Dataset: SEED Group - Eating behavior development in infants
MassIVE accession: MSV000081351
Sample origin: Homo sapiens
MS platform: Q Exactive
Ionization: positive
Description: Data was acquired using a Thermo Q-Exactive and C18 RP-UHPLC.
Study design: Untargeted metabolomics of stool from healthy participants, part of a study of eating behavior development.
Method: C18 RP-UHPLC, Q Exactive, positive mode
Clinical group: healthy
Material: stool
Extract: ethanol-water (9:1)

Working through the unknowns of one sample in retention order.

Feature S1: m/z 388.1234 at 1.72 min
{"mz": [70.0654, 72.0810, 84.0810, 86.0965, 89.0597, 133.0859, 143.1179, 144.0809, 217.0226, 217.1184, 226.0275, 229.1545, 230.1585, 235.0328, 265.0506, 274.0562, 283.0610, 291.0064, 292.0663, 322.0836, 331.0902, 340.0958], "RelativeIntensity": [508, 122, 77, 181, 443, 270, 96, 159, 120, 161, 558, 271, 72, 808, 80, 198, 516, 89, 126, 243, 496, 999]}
Low-mass fragments fit 144.0809 C10H10N+, 143.1179 C7H15N2O+, 89.0597 C4H9O2+, 86.0965 C5H12N+, 84.0810 C5H10N+, 72.0810 C4H10N+, 70.0654 C4H8N+. Commonly read as 89.0597 (polyethylene glycol unit), 86.0965 (leucine or isoleucine immonium), 70.0654 (proline immonium), though other structures fit. Formula: undetermined. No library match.

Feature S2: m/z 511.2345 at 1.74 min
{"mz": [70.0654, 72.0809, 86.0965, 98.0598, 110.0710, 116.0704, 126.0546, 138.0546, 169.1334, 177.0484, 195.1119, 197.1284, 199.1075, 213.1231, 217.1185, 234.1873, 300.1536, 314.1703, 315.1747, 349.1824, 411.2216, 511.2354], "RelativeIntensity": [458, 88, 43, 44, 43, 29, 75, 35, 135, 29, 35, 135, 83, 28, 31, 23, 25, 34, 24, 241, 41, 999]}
Neutral losses: C6H10O5 to 349.1824. Low-mass fragments fit 169.1334 C9H17N2O+, 138.0546 C7H8NO2+, 126.0546 C6H8NO2+, 116.0704 C5H10NO2+, 110.0710 C5H8N3+, 98.0598 C5H8NO+, 86.0965 C5H12N+, 72.0809 C4H10N+, 70.0654 C4H8N+. Commonly read as 70.0654 (proline immonium), though other structures fit. Formula: undetermined. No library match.

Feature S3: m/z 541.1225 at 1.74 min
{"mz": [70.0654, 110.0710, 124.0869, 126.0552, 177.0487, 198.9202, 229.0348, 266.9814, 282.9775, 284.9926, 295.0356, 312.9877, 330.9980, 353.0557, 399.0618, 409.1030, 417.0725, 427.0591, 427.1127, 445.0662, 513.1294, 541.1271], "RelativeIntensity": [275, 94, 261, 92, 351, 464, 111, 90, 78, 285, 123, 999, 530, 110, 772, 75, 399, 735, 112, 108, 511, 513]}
Neutral losses: CO to 513.1294. Low-mass fragments fit 126.0552 C6H8NO2+, 124.0869 C6H10N3+, 110.0710 C5H8N3+, 70.0654 C4H8N+. Commonly read as 70.0654 (proline immonium), though other structures fit. Formula candidates: C21H25N4O11S+ (94% of fragment height). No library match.

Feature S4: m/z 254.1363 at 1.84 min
{"mz": [87.0441, 254.1358], "RelativeIntensity": [999, 132], "annotation": ["C4H7O2+", "precursor"]}
Ion formula probably C11H21NNaO4+. This ion alone may not settle the call. Estimated probability 0.88.

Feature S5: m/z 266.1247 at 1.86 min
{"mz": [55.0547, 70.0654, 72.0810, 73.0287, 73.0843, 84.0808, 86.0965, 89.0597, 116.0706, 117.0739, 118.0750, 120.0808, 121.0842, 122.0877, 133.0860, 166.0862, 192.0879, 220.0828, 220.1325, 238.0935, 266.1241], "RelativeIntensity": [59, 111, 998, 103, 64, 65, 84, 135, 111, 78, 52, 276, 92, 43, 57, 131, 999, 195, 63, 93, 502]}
Neutral losses: C2H6O to 220.0828. Low-mass fragments fit 120.0808 C8H10N+, 116.0706 C5H10NO2+, 89.0597 C4H9O2+, 86.0965 C5H12N+, 84.0808 C5H10N+, 73.0287 C3H5O2+, 72.0810 C4H10N+, 70.0654 C4H8N+, 55.0547 C4H7+. Commonly read as 120.0808 (phenylalanine immonium), though other structures fit. Formula: undetermined. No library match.

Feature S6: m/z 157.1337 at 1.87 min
{"mz": [56.9652, 70.0654, 72.0810, 84.0808, 84.9597, 86.0601, 86.0839, 86.0964, 96.0807, 97.0076, 97.0648, 98.0964, 106.9919, 112.0756, 112.1120, 124.0994, 125.0024, 129.1020, 139.1228, 140.1069, 143.0730, 157.1333], "RelativeIntensity": [308, 380, 651, 197, 534, 376, 493, 271, 405, 213, 202, 388, 283, 357, 259, 191, 663, 210, 625, 999, 258, 357], "annotation": ["", "C4H8N+ (C4H9NO lost)", "C4H10N+ (C4H7NO lost)", "C5H10N+ (C3H7NO lost)", "", "C4H8NO+ (C4H9N lost)", "", "C5H12N+ (C3H5NO lost)", "C6H10N+ (C2H7NO lost)", "", "C6H9O+ (C2H8N2 lost)", "C6H12N+ (C2H5NO lost)", "", "C6H10NO+ (C2H7N lost)", "C7H14N+ (CH3NO lost)", "", "", "C6H13N2O+ (C2H4 lost)", "C8H15N2+ (H2O lost)", "C8H14NO+ (NH3 lost)", "", "precursor"]}
Ion C8H17N2O+, likely [M+H]+ of C8H16N2O; structure open. Estimated probability 0.79.

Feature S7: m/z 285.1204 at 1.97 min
{"mz": [70.0654, 72.0810, 73.0286, 81.0337, 85.0286, 86.0965, 87.0441, 89.0597, 97.0760, 110.0713, 116.0706, 127.0502, 133.0859, 138.0526, 140.0706, 143.1180, 150.0915, 171.1130, 188.0682, 239.1455, 267.1699, 285.1204], "RelativeIntensity": [379, 155, 90, 80, 70, 336, 67, 257, 96, 70, 895, 111, 124, 184, 225, 353, 79, 64, 813, 105, 157, 999], "annotation": ["C4H8N+", "C4H10N+", "C3H5O2+", "C5H5O+", "C4H5O2+", "C5H12N+", "C4H7O2+", "", "C5H9N2+", "", "C5H10NO2+", "C5H7N2O2+", "", "C5H9NNaO2+", "C7H10NO2+", "C7H15N2O+", "C9H12NO+", "C8H15N2O2+", "C9H11NNaO2+ (C5H7NO lost)", "", "", "precursor"]}
Ion formula probably C14H18N2NaO3+. Likely class: Carboxylic acids and derivatives. Estimated probability 0.80.
Ranked candidates for C14H18N2O3 [M+Na]+: Prolylyphenylalanine, O=C(O)C(Cc1ccccc1)NC(=O)C1CCCN1: 19% | not listed: 81%

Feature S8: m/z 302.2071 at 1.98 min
{"mz": [70.0653, 72.0810, 84.0445, 84.0809, 85.0285, 86.0965, 89.0598, 100.0756, 105.0699, 110.0713, 116.0705, 126.0547, 129.1023, 132.1018, 143.1179, 155.0815, 156.1383, 157.1320, 171.1126, 185.1286, 197.1285, 243.1345], "RelativeIntensity": [257, 674, 120, 98, 73, 739, 69, 67, 60, 538, 122, 69, 72, 161, 919, 197, 999, 386, 294, 92, 90, 117], "annotation": ["C4H8N+", "C4H10N+", "C4H6NO+", "C5H10N+", "C4H5O2+", "C5H12N+", "", "C5H10NO+", "C8H9+", "C5H8N3+", "C5H10NO2+", "C6H8NO2+", "C6H13N2O+", "C6H14NO2+", "C7H15N2O+", "C7H11N2O2+", "C9H18NO+", "", "C8H15N2O2+", "C9H17N2O2+", "C10H17N2O2+", "C11H19N2O4+ (C3H9N lost)"]}
Ion C14H28N3O4+, likely [M+H]+ of C14H27N3O4; structure open. Estimated probability 0.80.
Ranked candidates for C14H27N3O4 [M+H]+: Val-Ala-Leu, CC(C)CC(NC(=O)C(C)NC(=O)C(N)C(C)C)C(=O)O: 10% | Ala-Val-Leu, CC(C)CC(NC(=O)C(NC(=O)C(C)N)C(C)C)C(=O)O: 8% | Ala-Val-Ile, CCC(C)C(NC(=O)C(NC(=O)C(C)N)C(C)C)C(=O)O: 6% | Gly-Ile-Ile, CCC(C)C(NC(=O)C(NC(=O)CN)C(C)CC)C(=O)O: 5% | Gly-Leu-Ile, CCC(C)C(NC(=O)C(CC(C)C)NC(=O)CN)C(=O)O: 5% | not listed: 66%
